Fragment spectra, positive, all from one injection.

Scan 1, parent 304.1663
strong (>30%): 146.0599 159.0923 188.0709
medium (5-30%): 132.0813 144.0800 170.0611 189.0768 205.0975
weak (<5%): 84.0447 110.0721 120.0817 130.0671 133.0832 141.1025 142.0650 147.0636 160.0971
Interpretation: [M+H]+ of C16H21N3O3; a weak lead is Val-trp, CC(C)C(N)C(=O)NC(Cc1c[nH]c2ccccc12)C(=O)O or something close to it. Likely class: Carboxylic acids and derivatives. (p = 0.63). tR 3.7 min.
Chance of each structure for C16H21N3O3 [M+H]+: 0.63 Val-trp, CC(C)C(N)C(=O)NC(Cc1c[nH]c2ccccc12)C(=O)O | 0.07 2-(2-aminopentanoylamino)-3-(1H-indol-3-yl)propanoic acid, CCCC(N)C(=O)NC(Cc1c[nH]c2ccccc12)C(=O)O | 0.04 tryptophylvaline, CC(C)C(NC(=O)C(N)Cc1c[nH]c2ccccc12)C(=O)O | 0.26 none of these
Peaks: 132.0813 C9H10N+ | 144.0800 C10H10N+ | 146.0599 C9H8NO+ | 159.0923 C10H11N2+ | 188.0709 C11H10NO2+ | 205.0975 C11H13N2O2+

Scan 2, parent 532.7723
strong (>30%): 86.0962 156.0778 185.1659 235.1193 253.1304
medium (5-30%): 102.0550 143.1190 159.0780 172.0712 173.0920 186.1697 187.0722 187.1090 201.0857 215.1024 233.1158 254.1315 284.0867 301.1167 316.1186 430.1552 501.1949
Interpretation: Small ions: 102.0550 C4H8NO2+, 86.0962 C5H12N+. No confident formula. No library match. tR 3.5 min.

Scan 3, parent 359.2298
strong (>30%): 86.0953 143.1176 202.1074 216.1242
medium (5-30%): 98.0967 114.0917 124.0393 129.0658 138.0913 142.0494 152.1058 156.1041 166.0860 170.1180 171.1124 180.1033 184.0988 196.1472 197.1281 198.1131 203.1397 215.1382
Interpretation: Ion C16H31N4O5+, likely [M+H]+ of C16H30N4O5; structure open. A better scan would help confirm this. (p = 0.79). tR 3.5 min.
Peaks: 98.0967 C6H12N+ | 114.0917 C6H12NO+ | 124.0393 C6H6NO2+ | 129.0658 C5H9N2O2+ | 138.0913 C8H12NO+ | 142.0494 C6H8NO3+ | 143.1176 C7H15N2O+ | 152.1058 C7H12N4+• | 166.0860 C9H12NO2+ | 170.1180 C9H16NO2+ | 171.1124 C8H15N2O2+ | 184.0988 C12H12N2+• | 197.1281 C10H17N2O2+ | 198.1131 C10H16NO3+ | 202.1074 C9H16NO4+ | 203.1397 C9H19N2O3+ | 215.1382 C10H19N2O3+ | 216.1242 C10H18NO4+

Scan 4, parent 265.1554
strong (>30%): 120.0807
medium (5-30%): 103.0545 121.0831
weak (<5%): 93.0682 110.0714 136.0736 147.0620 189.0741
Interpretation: Ion C14H21N2O3+, likely [M+H]+ of C14H20N2O3; structure open. A better scan would help confirm this. (p = 0.92). tR 3.4 min.
Peaks: 103.0545 C8H7+ | 120.0807 C8H10N+

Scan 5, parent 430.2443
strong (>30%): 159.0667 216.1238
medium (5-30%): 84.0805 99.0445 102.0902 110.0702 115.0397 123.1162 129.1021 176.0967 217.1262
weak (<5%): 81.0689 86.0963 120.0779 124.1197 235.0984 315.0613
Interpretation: Likely COC(=O)CCC(=O)OCCN1C(C)(C)CC(OC(=O)CCC(=O)OC)CC1(C)C (C21H35NO8, [M+H]+). (p = 0.77). tR 4.2 min.
Chance of each structure for C21H35NO8 [M+H]+: 0.77 COC(=O)CCC(=O)OCCN1C(C)(C)CC(OC(=O)CCC(=O)OC)CC1(C)C | 0.23 none of these
Peaks: 81.0689 C6H9+ | 84.0805 C5H10N+ tetrahydropyridinium (piperidine type) | 86.0963 C5H12N+ | 99.0445 C5H7O2+ | 115.0397 C5H7O3+ | 123.1162 C9H15+ | 159.0667 C10H9NO+• | 216.1238 C10H18NO4+

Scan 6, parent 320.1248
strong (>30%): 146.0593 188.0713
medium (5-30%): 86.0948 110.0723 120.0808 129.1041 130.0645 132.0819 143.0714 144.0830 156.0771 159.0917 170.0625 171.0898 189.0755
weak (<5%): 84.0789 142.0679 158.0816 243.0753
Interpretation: [M+H]+ of C15H17N3O5; a weak lead is aspartyltryptophan, NC(CC(=O)O)C(=O)NC(Cc1c[nH]c2ccccc12)C(=O)O or something close to it. (p = 0.59). tR 3.5 min.
Chance of each structure for C15H17N3O5 [M+H]+: 0.59 aspartyltryptophan, NC(CC(=O)O)C(=O)NC(Cc1c[nH]c2ccccc12)C(=O)O | 0.04 NC(CC(=O)NC(Cc1c[nH]c2ccccc12)C(=O)O)C(=O)O | 0.37 none of these
Peaks: 120.0808 C8H10N+ | 130.0645 C9H8N+ | 146.0593 C9H8NO+ | 156.0771 C6H10N3O2+ | 158.0816 C7H12NO3+ | 159.0917 C10H11N2+ | 188.0713 C11H10NO2+ | 243.0753 C13H11N2O3+

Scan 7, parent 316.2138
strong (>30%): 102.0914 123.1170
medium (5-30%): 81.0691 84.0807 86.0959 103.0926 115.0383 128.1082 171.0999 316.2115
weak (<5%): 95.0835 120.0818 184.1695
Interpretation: Ion C16H30NO5+, likely [M+H]+ of C16H29NO5; structure open. (p = 0.90). tR 3.6 min.
Chance of each structure for C16H29NO5 [M+H]+: 0.11 COC(=O)CCC(=O)OCCN1C(C)(C)CC(O)CC1(C)C | 0.03 CC1(C)CC(OC(=O)CCCC(=O)O)CC(C)(C)N1CCO (in silico) | 0.03 COC(=O)CCC(=O)OC1CC(C)(C)N(CCO)C(C)(C)C1 (in silico) | 0.83 none of these
Peaks: 81.0691 C6H9+ | 84.0807 C5H10N+ | 86.0959 C5H12N+ | 102.0914 C5H12NO+ | 115.0383 C5H7O3+ | 123.1170 C9H15+ | 316.2115 C16H30NO5+ (precursor)

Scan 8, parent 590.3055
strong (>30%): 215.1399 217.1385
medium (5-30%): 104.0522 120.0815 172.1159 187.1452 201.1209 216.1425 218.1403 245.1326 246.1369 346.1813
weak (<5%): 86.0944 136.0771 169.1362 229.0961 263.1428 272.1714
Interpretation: Ion formula probably C26H48N5O6S2+. (p = 0.62). tR 4.3 min.
Peaks: 104.0522 C4H10NS+ | 120.0815 C8H10N+ | 172.1159 C9H18NS+ | 215.1399 C10H19N2O3+

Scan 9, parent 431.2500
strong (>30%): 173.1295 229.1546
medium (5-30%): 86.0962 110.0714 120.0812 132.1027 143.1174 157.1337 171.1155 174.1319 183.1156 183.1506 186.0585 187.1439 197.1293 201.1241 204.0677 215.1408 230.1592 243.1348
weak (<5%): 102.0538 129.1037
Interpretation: Small ions: 157.1337 C8H17N2O+, 132.1027 C6H14NO2+, 120.0812 C8H10N+, 86.0962 C5H12N+. No confident formula. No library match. tR 3.8 min.

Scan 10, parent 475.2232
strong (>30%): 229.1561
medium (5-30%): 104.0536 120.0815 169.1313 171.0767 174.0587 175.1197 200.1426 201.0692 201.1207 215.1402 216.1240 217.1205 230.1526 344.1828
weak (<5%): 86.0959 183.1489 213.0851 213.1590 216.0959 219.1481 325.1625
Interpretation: Ion C20H35N4O7S+, likely [M+H]+ of C20H34N4O7S; structure open. A better scan would help confirm this. (p = 0.74). tR 3.9 min.
Peaks: 86.0959 C5H12N+ | 104.0536 C4H10NS+ | 120.0815 C8H10N+ | 171.0767 C7H11N2O3+ | 174.0587 C7H12NO2S+ | 175.1197 C6H15N4O2+ | 183.1489 C10H19N2O+ | 200.1426 C14H18N+ | 213.1590 C11H21N2O2+ | 215.1402 C10H19N2O3+ | 216.1240 C10H18NO4+ | 219.1481 C13H19N2O+ | 229.1561 C14H19N3+•

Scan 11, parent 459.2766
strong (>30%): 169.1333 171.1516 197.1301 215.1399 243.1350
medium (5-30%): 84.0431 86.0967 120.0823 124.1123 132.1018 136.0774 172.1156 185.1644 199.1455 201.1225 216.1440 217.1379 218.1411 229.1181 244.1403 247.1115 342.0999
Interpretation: Small ions: 124.1123 C8H14N+, 86.0967 C5H12N+. No confident formula. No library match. tR 3.9 min.

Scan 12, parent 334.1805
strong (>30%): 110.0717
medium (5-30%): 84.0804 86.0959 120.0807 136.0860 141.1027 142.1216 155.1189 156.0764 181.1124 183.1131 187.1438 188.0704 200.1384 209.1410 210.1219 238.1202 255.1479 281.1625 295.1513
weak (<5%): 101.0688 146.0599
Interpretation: Ion C14H28N3O4S+, likely [M+H]+ of C14H27N3O4S; structure open. A better scan would help confirm this. (p = 0.90). tR 3.4 min.
Chance of each structure for C14H27N3O4S [M+H]+: 0.26 Ala-Ile-Met, CCC(C)C(NC(=O)C(C)N)C(=O)NC(CCSC)C(=O)O | 0.07 Ala-Leu-Met, CSCCC(NC(=O)C(CC(C)C)NC(=O)C(C)N)C(=O)O | 0.67 none of these
Peaks: 84.0804 C5H10N+ | 86.0959 C5H12N+ | 110.0717 C5H8N3+ | 120.0807 C8H10N+ | 136.0860 C7H10N3+ | 141.1027 C7H13N2O+ | 142.1216 C8H16NO+ | 146.0599 C9H8NO+ | 156.0764 C6H10N3O2+ | 183.1131 C9H15N2O2+ | 187.1438 C9H19N2O2+ | 200.1384 C9H18N3O2+ | 255.1479 C13H21NO4+•

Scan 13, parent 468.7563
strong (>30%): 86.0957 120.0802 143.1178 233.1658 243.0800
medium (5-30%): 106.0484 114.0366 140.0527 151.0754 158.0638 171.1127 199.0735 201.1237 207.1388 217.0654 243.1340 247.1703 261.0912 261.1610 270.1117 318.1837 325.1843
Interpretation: Small ions: 120.0802 C8H10N+, 86.0957 C5H12N+. No confident formula. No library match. tR 4.2 min.

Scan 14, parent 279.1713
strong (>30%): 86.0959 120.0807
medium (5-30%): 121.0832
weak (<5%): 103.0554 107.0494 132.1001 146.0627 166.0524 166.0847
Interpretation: [M+H]+ of C15H22N2O3; a weak lead is H-Phe-Leu-OH, CC(C)CC(NC(=O)C(N)Cc1ccccc1)C(=O)O or something close to it. (p = 0.55). tR 3.8 min.
Peaks: 86.0959 C5H12N+ | 120.0807 C8H10N+

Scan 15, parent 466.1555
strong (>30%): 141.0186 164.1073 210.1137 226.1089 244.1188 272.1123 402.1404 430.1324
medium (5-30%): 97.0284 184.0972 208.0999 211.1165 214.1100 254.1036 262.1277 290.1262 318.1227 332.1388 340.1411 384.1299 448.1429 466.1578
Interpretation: The ion is C18H28NO13+. Likely class: Carboxylic acids and derivatives. (p = 0.97). tR 1.5 min.
Peaks: 97.0284 C5H5O2+ | 141.0186 C6H5O4+ | 164.1073 C10H14NO+ | 184.0972 C9H14NO3+ | 244.1188 C11H18NO5+ | 254.1036 C12H16NO5+ | 262.1277 C11H20NO6+ | 272.1123 C12H18NO6+ | 384.1299 C17H22NO9+ | 402.1404 C17H24NO10+ | 430.1324 C18H24NO11+ | 448.1429 C18H26NO12+ | 466.1578 C18H28NO13+ (precursor)

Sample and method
Organism: Kyphosus hawaiiensis
Instrument: maXis
Preparation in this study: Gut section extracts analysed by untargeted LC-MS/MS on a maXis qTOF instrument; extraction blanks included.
This injection: treatment: Sargassum diet; setting: farmed; material: gut (foregut or midgut)
Dataset: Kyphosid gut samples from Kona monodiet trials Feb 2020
